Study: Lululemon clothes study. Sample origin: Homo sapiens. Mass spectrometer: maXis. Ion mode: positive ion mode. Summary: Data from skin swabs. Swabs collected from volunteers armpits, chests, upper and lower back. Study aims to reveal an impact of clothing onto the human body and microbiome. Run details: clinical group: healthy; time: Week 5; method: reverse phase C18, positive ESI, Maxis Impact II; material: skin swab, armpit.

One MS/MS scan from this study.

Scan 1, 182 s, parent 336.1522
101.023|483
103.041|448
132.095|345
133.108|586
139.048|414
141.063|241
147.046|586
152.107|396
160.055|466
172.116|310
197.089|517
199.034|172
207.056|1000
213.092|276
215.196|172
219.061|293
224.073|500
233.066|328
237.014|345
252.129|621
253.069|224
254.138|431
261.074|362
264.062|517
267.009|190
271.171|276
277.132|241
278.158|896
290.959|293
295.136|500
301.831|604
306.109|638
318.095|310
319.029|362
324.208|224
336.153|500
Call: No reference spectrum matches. Ranked ion formulas (unconfirmed): C17H20F2N3O2+ (score 0.17, explains 81%).
